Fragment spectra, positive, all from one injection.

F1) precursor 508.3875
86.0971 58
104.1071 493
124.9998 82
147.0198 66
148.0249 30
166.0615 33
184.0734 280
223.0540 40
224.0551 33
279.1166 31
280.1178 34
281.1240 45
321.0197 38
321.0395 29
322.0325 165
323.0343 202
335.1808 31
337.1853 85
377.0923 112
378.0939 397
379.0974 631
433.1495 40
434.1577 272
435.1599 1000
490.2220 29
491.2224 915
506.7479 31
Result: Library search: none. Formula: undetermined. Fragments with one fitting formula: 104.1071 C5H14NO+, 86.0971 C5H12N+. Retention 128 s.

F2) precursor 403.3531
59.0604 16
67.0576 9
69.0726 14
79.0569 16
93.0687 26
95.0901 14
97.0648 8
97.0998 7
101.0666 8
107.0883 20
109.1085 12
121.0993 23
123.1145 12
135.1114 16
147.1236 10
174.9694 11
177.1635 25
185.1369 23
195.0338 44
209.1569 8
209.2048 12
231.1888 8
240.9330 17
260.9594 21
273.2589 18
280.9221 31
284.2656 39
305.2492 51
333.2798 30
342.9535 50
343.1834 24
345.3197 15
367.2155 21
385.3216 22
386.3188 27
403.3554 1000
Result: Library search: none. Formula: undetermined. Fragments with one fitting formula: 147.1236 C5H15N4O+, 59.0604 C2H7N2+. Retention 125 s.

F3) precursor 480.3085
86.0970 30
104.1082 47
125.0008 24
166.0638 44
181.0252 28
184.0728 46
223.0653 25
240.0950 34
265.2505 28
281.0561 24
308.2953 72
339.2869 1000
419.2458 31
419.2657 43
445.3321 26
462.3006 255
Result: Ion formula probably C23H47NO7P+. This scan alone may not settle the call. Retention 112 s.

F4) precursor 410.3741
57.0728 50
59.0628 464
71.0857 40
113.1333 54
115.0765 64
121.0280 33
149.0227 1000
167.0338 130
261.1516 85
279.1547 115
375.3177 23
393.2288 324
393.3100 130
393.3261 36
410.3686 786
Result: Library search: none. Formula: undetermined. Fragments with one fitting formula: 115.0765 C6H11O2+, 113.1333 C8H17+. Retention 133 s.

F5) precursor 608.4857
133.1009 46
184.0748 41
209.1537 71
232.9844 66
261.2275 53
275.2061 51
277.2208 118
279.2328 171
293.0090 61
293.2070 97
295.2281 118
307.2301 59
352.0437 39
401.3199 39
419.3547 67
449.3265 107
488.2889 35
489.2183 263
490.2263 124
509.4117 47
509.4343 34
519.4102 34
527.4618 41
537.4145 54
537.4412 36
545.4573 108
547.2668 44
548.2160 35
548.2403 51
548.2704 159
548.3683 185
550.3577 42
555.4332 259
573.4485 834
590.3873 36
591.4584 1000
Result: Peaks explained: 295.2281 C18H31O3+, 279.2328 C18H31O2+. Ion formula probably C36H66NO6+. Retention 136 s.

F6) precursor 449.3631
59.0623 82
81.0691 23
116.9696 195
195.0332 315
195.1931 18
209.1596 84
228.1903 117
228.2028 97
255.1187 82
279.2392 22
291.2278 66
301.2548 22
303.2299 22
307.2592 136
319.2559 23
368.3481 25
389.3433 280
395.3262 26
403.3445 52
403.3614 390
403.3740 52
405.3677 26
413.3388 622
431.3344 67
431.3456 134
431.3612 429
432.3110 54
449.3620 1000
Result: Ion formula probably C28H49O4+. Another ion of the same compound would help confirm this. Retention 123 s.

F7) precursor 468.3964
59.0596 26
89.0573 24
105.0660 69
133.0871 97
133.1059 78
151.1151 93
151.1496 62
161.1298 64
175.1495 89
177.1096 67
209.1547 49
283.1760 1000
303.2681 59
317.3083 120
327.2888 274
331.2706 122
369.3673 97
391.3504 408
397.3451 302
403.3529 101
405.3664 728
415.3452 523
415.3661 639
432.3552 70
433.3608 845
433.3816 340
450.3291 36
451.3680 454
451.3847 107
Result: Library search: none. Formula: undetermined. Mass differences fit H2O + NH3 to 433.3608. Fragments with one fitting formula: 151.1496 C11H19+, 133.0871 C6H13O3+, 105.0660 C3H9N2O2+. Retention 133 s.

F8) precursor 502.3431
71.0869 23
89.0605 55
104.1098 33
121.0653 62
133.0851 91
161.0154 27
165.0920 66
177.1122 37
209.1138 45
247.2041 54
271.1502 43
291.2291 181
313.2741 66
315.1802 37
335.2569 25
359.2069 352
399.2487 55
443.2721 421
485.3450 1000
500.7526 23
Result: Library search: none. Formula: undetermined. Mass differences fit C3H9N to 443.2721. Fragments with one fitting formula: 89.0605 C4H9O2+. Retention 98 s.

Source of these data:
Sample origin: Homo sapiens
Treatment: electroconvulsive therapy
Material: blood plasma
Clinical group: treatment-resistant depression
Method: QTOF positive mode
Time: about 3 weeks, before tenth ECT
Data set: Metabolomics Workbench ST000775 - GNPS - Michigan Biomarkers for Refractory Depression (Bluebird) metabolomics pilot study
